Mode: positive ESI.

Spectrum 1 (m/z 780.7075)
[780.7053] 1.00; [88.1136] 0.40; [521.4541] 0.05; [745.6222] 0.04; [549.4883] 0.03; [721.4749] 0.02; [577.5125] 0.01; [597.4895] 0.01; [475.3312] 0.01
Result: Composition C48H94NO6+; not identified further. A better scan would help confirm this. Elutes at 9.1 min.

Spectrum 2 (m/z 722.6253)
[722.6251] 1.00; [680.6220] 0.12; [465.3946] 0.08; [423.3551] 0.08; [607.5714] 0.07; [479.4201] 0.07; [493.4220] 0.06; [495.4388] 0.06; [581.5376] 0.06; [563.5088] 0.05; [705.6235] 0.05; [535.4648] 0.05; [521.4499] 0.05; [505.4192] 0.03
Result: Ion formula probably C44H84NO6+. Estimated probability 0.59. Elutes at 9.1 min.
Annotated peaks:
m/z 722.6251 precursor
m/z 705.6235 C44H83NO5+•
m/z 680.6220 C42H82NO5+ (C2H2O lost)
m/z 607.5714 C42H73NO+•
m/z 495.4388 C31H59O4+
m/z 465.3946 C29H53O4+

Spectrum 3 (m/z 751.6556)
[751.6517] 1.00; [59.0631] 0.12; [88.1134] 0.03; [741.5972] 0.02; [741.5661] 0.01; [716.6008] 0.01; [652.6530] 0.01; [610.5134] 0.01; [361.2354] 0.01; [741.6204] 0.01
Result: Ion formula probably C45H87N2O6+. Another ion of the same compound would help confirm this. Elutes at 9.2 min.

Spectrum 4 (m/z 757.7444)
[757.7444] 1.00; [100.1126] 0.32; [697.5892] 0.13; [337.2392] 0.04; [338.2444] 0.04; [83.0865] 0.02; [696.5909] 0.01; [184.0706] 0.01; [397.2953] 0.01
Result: Low-mass fragments fit 100.1126 C6H14N+, 83.0865 C6H11+. Elutes at 9.2 min.

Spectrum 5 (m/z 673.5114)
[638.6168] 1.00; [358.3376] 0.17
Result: Reads as inorganic or metal-containing ion. Estimated probability 0.80. Elutes at 9.2 min.

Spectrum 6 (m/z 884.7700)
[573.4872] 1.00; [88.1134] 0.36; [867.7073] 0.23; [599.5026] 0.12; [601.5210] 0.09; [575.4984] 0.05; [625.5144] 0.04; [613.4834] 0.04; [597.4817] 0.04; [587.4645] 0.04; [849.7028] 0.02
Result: Ion formula probably C56H102NO6+. Estimated probability 0.80. Elutes at 9.4 min.
Annotated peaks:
m/z 613.4834 C39H65O5+
m/z 601.5210 C39H69O4+
m/z 599.5026 C39H67O4+
m/z 573.4872 C37H65O4+

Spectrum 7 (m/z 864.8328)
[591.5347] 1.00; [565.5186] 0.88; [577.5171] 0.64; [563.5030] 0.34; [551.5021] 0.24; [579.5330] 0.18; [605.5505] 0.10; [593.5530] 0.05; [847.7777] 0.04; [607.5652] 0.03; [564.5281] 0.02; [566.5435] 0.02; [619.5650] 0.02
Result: Ion formula probably C55H110NO5+. Elutes at 10.7 min.

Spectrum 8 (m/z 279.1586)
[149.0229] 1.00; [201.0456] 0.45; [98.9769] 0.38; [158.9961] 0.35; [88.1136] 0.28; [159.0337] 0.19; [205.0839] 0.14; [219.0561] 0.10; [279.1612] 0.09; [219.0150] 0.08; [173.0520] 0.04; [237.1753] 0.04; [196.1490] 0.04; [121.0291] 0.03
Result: Likely calcium adduct ion: CaC10H27N2O4+. Estimated probability 0.73. Elutes at 11.0 min.

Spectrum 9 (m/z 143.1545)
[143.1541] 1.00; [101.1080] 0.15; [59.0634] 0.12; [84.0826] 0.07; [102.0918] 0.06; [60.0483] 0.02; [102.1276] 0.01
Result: C8H19N2+; most likely C8H18N2 as [M+H]+. No structure assigned. Elutes at 11.4 min.

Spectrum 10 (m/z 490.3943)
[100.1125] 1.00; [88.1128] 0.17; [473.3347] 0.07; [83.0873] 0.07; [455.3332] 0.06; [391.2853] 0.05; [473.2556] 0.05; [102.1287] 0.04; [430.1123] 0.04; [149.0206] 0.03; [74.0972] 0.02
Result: Low-mass fragments fit 100.1125 C6H14N+, 88.1128 C5H14N+. Elutes at 13.5 min.

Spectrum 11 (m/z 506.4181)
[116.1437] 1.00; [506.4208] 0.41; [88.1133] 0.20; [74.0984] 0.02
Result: Low-mass fragments fit 116.1437 C7H18N+. Ranked ion formulas (unconfirmed): C31H56NO4+ 0.24. Elutes at 14.7 min.

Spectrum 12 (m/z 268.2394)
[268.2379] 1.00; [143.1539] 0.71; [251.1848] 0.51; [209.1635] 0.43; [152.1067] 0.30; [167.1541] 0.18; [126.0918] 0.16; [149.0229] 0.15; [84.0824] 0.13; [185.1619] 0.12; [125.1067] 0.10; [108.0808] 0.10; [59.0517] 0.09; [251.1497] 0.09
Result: Low-mass fragments fit 167.1541 C10H19N2+, 143.1539 C8H19N2+, 126.0918 C7H12NO+, 125.1067 C7H13N2+, 108.0808 C7H10N+. Elutes at 17.1 min.

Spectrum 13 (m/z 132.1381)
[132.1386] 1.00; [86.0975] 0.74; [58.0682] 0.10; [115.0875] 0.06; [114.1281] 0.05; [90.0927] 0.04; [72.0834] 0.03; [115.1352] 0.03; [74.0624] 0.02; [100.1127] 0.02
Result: Composition C7H18NO+; not identified further. A better scan would help confirm this. Elutes at 17.8 min.

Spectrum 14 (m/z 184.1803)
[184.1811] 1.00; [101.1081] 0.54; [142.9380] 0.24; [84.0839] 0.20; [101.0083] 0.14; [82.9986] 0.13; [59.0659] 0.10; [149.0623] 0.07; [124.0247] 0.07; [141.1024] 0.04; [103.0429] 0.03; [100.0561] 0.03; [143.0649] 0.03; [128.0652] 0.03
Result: Ion formula probably C10H22N3+. Another ion of the same compound would help confirm this. Elutes at 17.9 min.

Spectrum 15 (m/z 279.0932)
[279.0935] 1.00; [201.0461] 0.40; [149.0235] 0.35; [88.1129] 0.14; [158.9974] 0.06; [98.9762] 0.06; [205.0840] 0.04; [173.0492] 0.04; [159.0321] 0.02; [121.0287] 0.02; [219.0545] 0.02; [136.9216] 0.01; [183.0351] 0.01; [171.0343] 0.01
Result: [M+H]+ of C18H15OP; probably Triphenylphosphine oxide, O=P(c1ccccc1)(c1ccccc1)c1ccccc1 or a near isomer. Elutes at 17.9 min.

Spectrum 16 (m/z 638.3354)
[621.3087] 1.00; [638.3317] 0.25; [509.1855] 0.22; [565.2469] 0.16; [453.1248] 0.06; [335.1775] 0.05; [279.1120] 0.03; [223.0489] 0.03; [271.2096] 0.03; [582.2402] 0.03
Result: Ion formula probably C33H54NO7P2+. Estimated probability 0.59. Elutes at 17.9 min.
Possible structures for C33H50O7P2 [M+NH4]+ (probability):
0.22 CC(C)(C)c1ccc(OP2OCC3(CO2)COP(=O)(Oc2ccc(C(C)(C)C)cc2C(C)(C)C)OC3)c(C(C)(C)C)c1
0.78 not listed
Annotated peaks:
m/z 638.3317 precursor
m/z 621.3087 C33H51O7P2+ (NH3 lost)
m/z 565.2469 C29H43O7P2+ (C4H11N lost)
m/z 509.1855 C25H35O7P2+
m/z 453.1248 C21H27O7P2+

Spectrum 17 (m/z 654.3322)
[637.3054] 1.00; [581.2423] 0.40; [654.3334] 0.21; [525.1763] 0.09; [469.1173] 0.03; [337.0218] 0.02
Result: Tentatively CC(C)(C)c1ccc(OP2(=O)OCC3(CO2)COP(=O)(Oc2ccc(C(C)(C)C)cc2C(C)(C)C)OC3)c(C(C)(C)C)c1 or a related isomer (C33H50O8P2, [M+NH4]+). Estimated probability 0.51. Elutes at 17.9 min.
Possible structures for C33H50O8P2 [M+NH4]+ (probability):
0.37 CC(C)(C)c1ccc(OP2(=O)OCC3(CO2)COP(=O)(Oc2ccc(C(C)(C)C)cc2C(C)(C)C)OC3)c(C(C)(C)C)c1
0.63 not listed
Annotated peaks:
m/z 654.3334 precursor
m/z 637.3054 C33H51O8P2+ (NH3 lost)
m/z 581.2423 C29H43O8P2+ (C4H11N lost)

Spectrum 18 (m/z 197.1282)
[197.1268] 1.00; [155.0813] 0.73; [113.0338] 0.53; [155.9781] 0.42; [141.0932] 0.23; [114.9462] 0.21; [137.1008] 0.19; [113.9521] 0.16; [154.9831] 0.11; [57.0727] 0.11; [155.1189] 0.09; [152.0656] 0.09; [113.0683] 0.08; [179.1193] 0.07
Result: Mass differences fit C3H6 to 155.0813. Low-mass fragments fit 113.0338 C4H5N2O2+. Elutes at 18.2 min.

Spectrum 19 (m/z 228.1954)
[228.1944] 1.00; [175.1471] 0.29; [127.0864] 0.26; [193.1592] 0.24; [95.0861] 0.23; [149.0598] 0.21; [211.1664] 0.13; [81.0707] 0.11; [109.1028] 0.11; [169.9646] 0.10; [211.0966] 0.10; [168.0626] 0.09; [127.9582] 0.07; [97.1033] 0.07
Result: Composition C13H26NO2+; not identified further. A better scan would help confirm this. Elutes at 18.2 min.

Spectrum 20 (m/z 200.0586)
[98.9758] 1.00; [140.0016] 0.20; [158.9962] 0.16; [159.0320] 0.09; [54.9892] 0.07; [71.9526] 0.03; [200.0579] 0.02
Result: Likely calcium adduct ion: CaC7H14NO3+. Estimated probability 0.58. Elutes at 18.3 min.

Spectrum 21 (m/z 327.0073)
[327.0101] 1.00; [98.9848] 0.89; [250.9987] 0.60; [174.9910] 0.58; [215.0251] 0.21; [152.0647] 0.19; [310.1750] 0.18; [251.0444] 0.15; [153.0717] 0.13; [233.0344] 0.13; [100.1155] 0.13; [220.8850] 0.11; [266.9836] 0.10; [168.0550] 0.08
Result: Ion formula probably C9H19Cl3O4P+. A better scan would help confirm this. Elutes at 18.3 min.

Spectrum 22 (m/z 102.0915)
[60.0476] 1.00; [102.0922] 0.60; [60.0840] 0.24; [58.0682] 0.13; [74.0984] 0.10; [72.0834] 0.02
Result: Ion formula probably C5H12NO+. Elutes at 18.4 min.

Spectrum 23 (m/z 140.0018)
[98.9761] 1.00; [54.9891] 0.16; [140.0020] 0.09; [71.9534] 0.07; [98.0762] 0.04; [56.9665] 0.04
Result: Reads as inorganic or metal-containing ion. Estimated probability 0.80. Elutes at 18.4 min.

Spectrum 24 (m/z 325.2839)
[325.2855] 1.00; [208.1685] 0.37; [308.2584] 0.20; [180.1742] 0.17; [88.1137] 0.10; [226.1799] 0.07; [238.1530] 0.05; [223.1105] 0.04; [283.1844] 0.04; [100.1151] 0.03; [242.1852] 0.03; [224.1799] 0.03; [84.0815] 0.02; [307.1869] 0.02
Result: Ion formula probably C19H37N2O2+. A better scan would help confirm this. Estimated probability 0.78. Elutes at 18.4 min.
Possible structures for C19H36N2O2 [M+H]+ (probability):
0.15 O=C1CCCCCCCCCCCC(=O)NCCCCCCN1 (in silico)
0.85 not listed
Annotated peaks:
m/z 325.2855 precursor
m/z 308.2584 C19H34NO2+ (NH3 lost)
m/z 226.1799 C13H24NO2+ (C6H13N lost)
m/z 208.1685 C13H22NO+
m/z 180.1742 C12H22N+
m/z 84.0815 C5H10N+

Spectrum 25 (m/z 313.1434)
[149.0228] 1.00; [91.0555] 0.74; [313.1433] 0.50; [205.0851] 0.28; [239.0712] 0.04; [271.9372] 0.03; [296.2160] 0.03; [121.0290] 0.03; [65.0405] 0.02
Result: Tentatively Benzyl butyl phthalate, CCCCOC(=O)c1ccccc1C(=O)OCc1ccccc1 or a related isomer (C19H20O4, [M+H]+). This spectrum alone may not be enough to confirm it. Estimated probability 0.55. Elutes at 18.5 min.
Possible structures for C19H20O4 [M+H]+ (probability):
0.55 Benzyl butyl phthalate, CCCCOC(=O)c1ccccc1C(=O)OCc1ccccc1
0.45 not listed
Annotated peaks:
m/z 313.1433 precursor
m/z 205.0851 C12H13O3+
m/z 149.0228 C8H5O3+

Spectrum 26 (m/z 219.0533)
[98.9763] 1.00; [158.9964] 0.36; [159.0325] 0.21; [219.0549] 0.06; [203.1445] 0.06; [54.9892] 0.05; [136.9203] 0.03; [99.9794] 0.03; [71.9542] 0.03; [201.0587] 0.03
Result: Reads as metal adduct ion. Estimated probability 0.60. Elutes at 18.6 min.

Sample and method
Source: Homo sapiens
Sample metadata: method: positive mode; clinical group: Sudden Infant Death Syndrome; material: postmortem serum
Project: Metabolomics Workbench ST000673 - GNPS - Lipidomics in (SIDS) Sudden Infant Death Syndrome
